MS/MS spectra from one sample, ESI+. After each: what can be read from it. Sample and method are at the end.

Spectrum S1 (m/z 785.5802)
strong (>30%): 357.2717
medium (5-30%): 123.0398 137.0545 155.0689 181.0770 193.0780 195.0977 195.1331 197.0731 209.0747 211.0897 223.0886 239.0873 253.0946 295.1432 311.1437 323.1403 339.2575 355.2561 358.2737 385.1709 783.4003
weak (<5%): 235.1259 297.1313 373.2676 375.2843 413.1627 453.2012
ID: Best ion formula, uncertain: C48H79O8+. The selected precursor is its M+2 isotope peak. Elutes at 6.5 min.

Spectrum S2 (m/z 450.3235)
strong (>30%): 201.1639 [C15H21+] 321.2604 339.2704 [C24H35O+ (C2H9NO4 lost)] 414.3022 [C26H40NO3+ (2 H2O lost)] 415.3051
medium (5-30%): 107.0860 [C8H11+] 109.1006 [C8H13+] 121.1016 [C9H13+] 133.1026 [C10H13+] 135.1165 [C10H15+] 145.1019 [C11H13+] 147.1169 [C11H15+] 149.1329 [C11H17+] 158.0819 [C7H12NO3+] 159.1164 [C12H15+] 161.1332 [C12H17+] 173.1337 [C13H17+] 175.1476 [C13H19+] 177.1277 [C12H17O+] 187.1500 [C14H19+] 189.1290 [C13H17O+] 189.1640 [C14H21+] 211.1488 [C16H19+] 213.1663 215.1800 [C16H23+] 227.1794 [C17H23+] 252.1597 [C14H22NO3+ (C12H22O2 lost)] 340.2729
ID: Likely Glycoursodeoxycholic acid, CC(CCC(=O)NCC(=O)O)C1CCC2C3C(O)CC4CC(O)CCC4(C)C3CCC12C (C26H43NO5, [M+H]+). Class: Steroids and steroid derivatives. Elutes at 5.8 min.
Structure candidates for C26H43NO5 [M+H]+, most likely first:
- 0.83 Glycoursodeoxycholic acid, CC(CCC(=O)NCC(=O)O)C1CCC2C3C(O)CC4CC(O)CCC4(C)C3CCC12C
- 0.03 glycodeoxycholic acid, CC(CCC(=O)NCC(=O)O)C1CCC2C3CCC4CC(O)CCC4(C)C3CC(O)C12C
- 0.14 none of these

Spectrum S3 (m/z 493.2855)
strong (>30%): 265.0886 493.2852 [C28H37N4O4+ (precursor)]
medium (5-30%): 119.0503 [C8H7O+] 155.1196 [C8H15N2O+] 214.1923 [C11H24N3O+] 229.2047 [C11H25N4O+] 251.0715 [C16H11O3+] 266.0914 322.1480 450.2423 [C26H32N3O4+ (C2H5N lost)] 464.2568 [C27H34N3O4+ (CH3N lost)] 476.2595 [C28H34N3O4+ (NH3 lost)]
weak (<5%): 100.0757 [C5H10NO+] 112.1124 [C7H14N+] 120.0573 120.0826 [C8H10N+] 129.1403 [C7H17N2+] 169.1371 212.1785 245.0446 251.1255 [C14H19O4+] 253.0882 348.1643 419.1955 [C25H27N2O4+ (C3H10N2 lost)] 421.2155 451.2503 465.2602 466.2734 [C27H36N3O4+ (HCN lost)]
ID: Tentatively O=C1C2c3cc(ccc3OC2c2ccc(O)cc2)C2CC(O)=NCCCN1CCCCNCCCN2 or a related isomer (C28H36N4O4, [M+H]+). Elutes at 3.4 min.
Structure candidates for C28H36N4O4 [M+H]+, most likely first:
- 0.35 O=C1C2c3cc(ccc3OC2c2ccc(O)cc2)C2CC(O)=NCCCN1CCCCNCCCN2
- 0.12 O=C1CC2NCCCNCCCCN(CCCN1)C(=O)C=Cc1ccc(O)c(c1)Oc1ccc2cc1
- 0.11 O=C1CC2NCCCNCCCCN(CCCN1)C(=O)C1c3c(cccc32)OC1c1ccc(O)cc1
- 0.06 O=C1CC2NCCCCNCCCN(CCCN1)C(=O)C1c3cc2ccc3OC1c1ccc(O)cc1
- 0.36 none of these

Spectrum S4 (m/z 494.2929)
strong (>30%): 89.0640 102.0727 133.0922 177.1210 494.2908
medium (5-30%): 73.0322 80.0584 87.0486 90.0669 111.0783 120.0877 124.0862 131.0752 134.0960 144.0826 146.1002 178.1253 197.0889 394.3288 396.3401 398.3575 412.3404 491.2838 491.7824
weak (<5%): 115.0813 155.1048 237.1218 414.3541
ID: Best ion formula, uncertain: C27H44NO5S+. A better scan would help confirm this. Some main peaks are unassigned, so the spectrum may be mixed. Elutes at 4.4 min.

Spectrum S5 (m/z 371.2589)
strong (>30%): 145.1006 [C11H13+] 159.1170 [C12H15+] 353.2485 [C24H33O2+ (H2O lost)] 355.2638 371.2583 [C24H35O3+ (precursor)]
medium (5-30%): 105.0700 [C8H9+] 107.0861 [C8H11+] 119.0855 [C9H11+] 131.0850 [C10H11+] 133.1006 [C10H13+] 143.0854 [C11H11+] 147.1181 [C11H15+] 157.1011 [C12H13+] 169.1016 [C13H13+] 171.1171 [C13H15+] 173.1343 [C13H17+ (C11H18O3 lost)] 183.1173 [C14H15+ (C10H20O3 lost)] 185.1336 [C14H17+ (C10H18O3 lost)] 187.1480 [C14H19+ (C10H16O3 lost)] 197.1312 [C15H17+ (C9H18O3 lost)] 199.1481 [C15H19+ (C9H16O3 lost)] 211.1482 [C16H19+ (C8H16O3 lost)] 213.1649 [C16H21+ (C8H14O3 lost)] 237.1643 [C18H21+ (C6H14O3 lost)] 245.1540 [C16H21O2+ (C8H14O lost)] 254.2050 259.1703 [C17H23O2+ (C7H12O lost)] 335.2371 [C24H31O+ (2 H2O lost)]
ID: Ion C24H35O3+, likely [M+H-2H2O]+ of C24H38O5; structure open. Class: Steroids and steroid derivatives. Elutes at 5.6 min.
Structure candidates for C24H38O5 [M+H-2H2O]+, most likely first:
- 0.12 CC(CCC(=O)O)C1CCC2C3C(=CC(O)C12C)C1(C)CCC(O)CC1CC3O
- 0.10 CC(CCC(=O)O)C1CCC2C3C(=O)C(O)C4CC(O)CCC4(C)C3CCC12C
- 0.03 CC(CCC(=O)O)C1CCC2C3C(O)C=C4CC(O)CCC4(C)C3C(O)CC12C
- 0.75 none of these

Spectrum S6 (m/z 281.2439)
strong (>30%): 81.0695 [C6H9+] 83.0852 [C6H11+ (C12H22O2 lost)] 91.0535 [C7H7+ (C11H26O2 lost)] 93.0695 [C7H9+ (C11H24O2 lost)] 95.0842 [C7H11+ (C11H22O2 lost)] 97.0997 [C7H13+ (C11H20O2 lost)] 105.0686 [C8H9+ (C10H24O2 lost)] 107.0835 109.1000 [C8H13+ (C10H20O2 lost)] 119.0834 121.1001 [C9H13+ (C9H20O2 lost)] 123.0783 133.0991 135.1149 [C10H15+ (C8H18O2 lost)] 147.1149 [C11H15+ (C7H18O2 lost)] 161.1295
medium (5-30%): 67.0541 [C5H7+] 69.0696 [C5H9+] 79.0534 [C6H7+] 83.0481 [C5H7O+ (C13H26O lost)] 97.0638 [C6H9O+ (C12H24O lost)] 123.1141 149.1326 [C11H17+ (C7H16O2 lost)] 151.1099 [C10H15O+ (C8H18O lost)] 163.1476 [C12H19+ (C6H14O2 lost)] 175.1472 189.1629 245.2246 [C18H29+ (2 H2O lost)]
ID: A weak lead: FA 18:1;O, C18H34O3, [M+H-H2O]+. Elutes at 7.2 min.

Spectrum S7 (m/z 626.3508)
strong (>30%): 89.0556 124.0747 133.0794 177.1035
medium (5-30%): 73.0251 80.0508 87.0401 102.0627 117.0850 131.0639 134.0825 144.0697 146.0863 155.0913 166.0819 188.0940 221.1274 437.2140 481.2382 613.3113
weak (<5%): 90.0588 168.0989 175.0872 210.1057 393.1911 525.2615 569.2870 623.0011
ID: Best ion formula, uncertain: C32H52NO11+. A better scan would help confirm this. Some main peaks are unassigned, so the spectrum may be mixed. Elutes at 5.2 min.

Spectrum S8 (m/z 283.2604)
strong (>30%): 69.0697 [C5H9+] 79.0537 [C6H7+] 81.0692 [C6H9+] 83.0849 [C6H11+] 93.0692 [C7H9+ (C11H26O2 lost)] 95.0844 [C7H11+ (C11H24O2 lost)] 97.0639 [C6H9O+ (C12H26O lost)] 97.1004 [C7H13+ (C11H22O2 lost)] 107.0847 [C8H11+ (C10H24O2 lost)] 109.1005 [C8H13+ (C10H22O2 lost)] 111.0794 [C7H11O+ (C11H24O lost)] 121.0998 [C9H13+ (C9H22O2 lost)] 135.1151 [C10H15+ (C8H20O2 lost)] 149.1306 [C11H17+ (C7H18O2 lost)] 163.1464
medium (5-30%): 67.0549 [C5H7+] 83.0486 [C5H7O+] 91.0531 [C7H7+ (C11H28O2 lost)] 105.0689 [C8H9+ (C10H26O2 lost)] 111.1161 [C8H15+ (C10H20O2 lost)] 123.1149 [C9H15+ (C9H20O2 lost)] 125.0944 [C8H13O+ (C10H22O lost)] 139.1100 [C9H15O+ (C9H20O lost)] 153.1245 167.1416 [C11H19O+ (C7H16O lost)] 177.1626 191.1766 247.2400 [C18H31+ (2 H2O lost)]
ID: Ion C18H35O2+, likely [M+H]+ of C18H34O2; structure open. Class: Fatty Acyls. Elutes at 7.6 min.

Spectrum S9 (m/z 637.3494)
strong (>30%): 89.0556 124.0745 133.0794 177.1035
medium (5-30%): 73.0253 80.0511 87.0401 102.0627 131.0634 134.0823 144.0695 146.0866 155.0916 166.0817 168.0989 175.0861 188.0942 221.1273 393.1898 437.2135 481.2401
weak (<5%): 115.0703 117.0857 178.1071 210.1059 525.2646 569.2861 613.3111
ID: Best ion formula, uncertain: C32H54NaO11+. This ion alone may not settle the call. Some main peaks are unassigned, so the spectrum may be mixed. Elutes at 5.2 min.

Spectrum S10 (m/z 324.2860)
strong (>30%): 81.0696 [C6H9+] 95.0847 [C7H11+] 109.0998 [C8H13+] 306.2743
medium (5-30%): 62.0609 [C2H8NO+] 67.0547 [C5H7+] 69.0698 [C5H9+] 79.0546 [C6H7+] 83.0853 [C6H11+] 91.0535 [C7H7+] 93.0688 [C7H9+] 97.0635 [C6H9O+] 97.1007 [C7H13+] 105.0702 [C8H9+] 107.0853 [C8H11+] 111.0788 [C7H11O+] 119.0846 [C9H11+] 121.1001 [C9H13+] 123.0788 [C8H11O+] 123.1144 133.1002 [C10H13+ (C10H25NO2 lost)] 135.1148 [C10H15+ (C10H23NO2 lost)] 147.1140 149.1313 [C11H17+ (C9H21NO2 lost)] 161.1316 [C12H17+ (C8H21NO2 lost)] 163.1445 247.2418 [C18H31+ (C2H7NO2 lost)] 307.2624 [C20H35O2+ (NH3 lost)]
ID: Ion C20H38NO2+, likely [M+H]+ of C20H37NO2; structure open. Elutes at 7.6 min.

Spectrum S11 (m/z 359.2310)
strong (>30%): 86.0975 [C5H12N+] 141.1025 [C7H13N2O+] 155.1185 [C8H15N2O+] 156.1024 [C8H14NO2+] 183.1142 [C9H15N2O2+ (C7H16N2O3 lost)] 200.1409
medium (5-30%): 88.0406 [C3H6NO2+] 97.0652 [C6H9O+] 98.0262 109.0665 [C7H9O+] 110.0244 [C5H4NO2+] 110.0727 120.0812 [C8H10N+] 129.1031 [C6H13N2O+] 130.0848 132.1024 [C6H14NO2+] 137.0591 [C8H9O2+] 138.0937 143.1158 163.0778 170.0592 [C11H8NO+ (C5H23N3O4 lost)] 172.1196 184.9736 188.0730 201.1245 [C9H17N2O3+ (C7H14N2O2 lost)] 251.1005 269.0829 325.1767
ID: Tentatively Asn-Ile-Leu, CCC(C)C(NC(=O)C(N)CC(N)=O)C(=O)NC(CC(C)C)C(=O)O or a related isomer (C16H30N4O5, [M+H]+). Class: Polypeptides. Elutes at 3.4 min.

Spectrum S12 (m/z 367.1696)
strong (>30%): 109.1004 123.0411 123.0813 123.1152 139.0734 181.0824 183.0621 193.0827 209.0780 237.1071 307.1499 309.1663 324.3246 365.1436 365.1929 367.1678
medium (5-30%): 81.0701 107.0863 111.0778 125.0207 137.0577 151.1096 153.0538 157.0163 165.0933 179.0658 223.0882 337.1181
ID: Best ion formula, uncertain: C19H23N6S+. A better scan would help confirm this. Some main peaks are unassigned, so the spectrum may be mixed. Elutes at 8.0 min.

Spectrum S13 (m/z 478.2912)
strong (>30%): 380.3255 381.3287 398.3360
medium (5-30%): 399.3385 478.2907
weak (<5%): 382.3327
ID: Best ion formula, uncertain: C27H44NO4S+. Elutes at 4.9 min.

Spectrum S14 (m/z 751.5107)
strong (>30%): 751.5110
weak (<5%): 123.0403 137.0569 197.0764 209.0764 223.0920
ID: Best ion formula, uncertain: C37H76NaO13+. This ion alone may not settle the call. Elutes at 7.6 min.

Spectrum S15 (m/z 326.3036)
strong (>30%): 83.0862 [C6H11+] 95.0851 [C7H11+] 121.1015 [C9H13+] 186.2209 [C12H28N+ (C8H12O2 lost)] 308.2938 [C20H38NO+ (H2O lost)] 309.2816 [C20H37O2+ (NH3 lost)]
medium (5-30%): 69.0685 [C5H9+] 79.0534 [C6H7+] 81.0698 [C6H9+] 93.0691 [C7H9+] 97.0629 [C6H9O+] 97.1013 [C7H13+] 105.0709 [C8H9+] 107.0838 [C8H11+] 109.1002 [C8H13+] 121.0594 123.0397 123.0777 123.1153 [C9H15+] 135.1161 [C10H15+ (C10H25NO2 lost)] 145.1004 [C11H13+ (C9H27NO2 lost)] 149.1309 [C11H17+ (C9H23NO2 lost)] 163.1073 177.0907 181.0815 183.0597 197.0788 255.1181
ID: A weak lead: NAE 18:1, C20H39NO2, [M+H]+. Elutes at 8.1 min.

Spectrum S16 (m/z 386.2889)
strong (>30%): 95.0854 [C7H11+] 109.1011 [C8H13+] 165.1632 [C12H21+] 183.1737 [C12H23O+] 386.2883 [C21H40NO5+ (precursor)]
medium (5-30%): 67.0540 [C5H7+] 81.0702 [C6H9+] 83.0847 [C6H11+] 97.1009 [C7H13+] 110.1041 123.0415 123.0801 [C8H11O+] 123.1166 [C9H15+] 144.1010 [C7H14NO2+] 166.0861 [C9H12NO2+] 327.2153 [C18H31O5+ (C3H9N lost)] 366.1443
weak (<5%): 93.0704 [C7H9+] 111.0429 [C6H7O2+] 119.0845 [C9H11+] 121.0624 137.0946 [C9H13O+] 139.0077 147.1160 [C11H15+] 157.0168 255.1168 320.1399 365.1308
ID: Ion C21H40NO5+, likely [M+H]+ of C21H39NO5; structure open. Elutes at 5.9 min.

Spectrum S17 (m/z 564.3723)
strong (>30%): 89.0617 133.0886 177.1164
medium (5-30%): 87.0457 [C4H7O2+] 120.0844 221.1416 249.1178 267.1614 547.3434 [C28H51O10+ (NH3 lost)]
weak (<5%): 131.0717 134.0925 136.0794 162.0604 175.1008 178.1154 217.1226 279.1299 309.1929 548.3558 564.3732 [C28H54NO10+ (precursor)]
ID: Best ion formula, uncertain: C28H54NO10+. This spectrum alone may not be enough to confirm it. Elutes at 3.8 min.

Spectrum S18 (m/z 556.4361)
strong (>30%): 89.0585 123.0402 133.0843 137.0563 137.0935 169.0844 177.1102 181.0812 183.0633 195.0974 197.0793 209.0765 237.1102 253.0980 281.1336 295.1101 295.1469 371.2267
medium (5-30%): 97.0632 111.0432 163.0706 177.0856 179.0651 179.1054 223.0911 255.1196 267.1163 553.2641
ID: Best ion formula, uncertain: C28H62NO9+. A better scan would help confirm this. Elutes at 7.5 min.

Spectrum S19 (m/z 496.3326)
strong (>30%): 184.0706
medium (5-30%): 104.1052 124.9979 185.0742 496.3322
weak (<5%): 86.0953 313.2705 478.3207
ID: The ion is C24H51NO7P+. Elutes at 7.0 min.

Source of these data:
Sample origin: Homo sapiens
MS platform: maXis
Material: feces (swab extract)
Method: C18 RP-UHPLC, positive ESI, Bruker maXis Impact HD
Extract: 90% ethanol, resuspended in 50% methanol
Dataset: feeding study
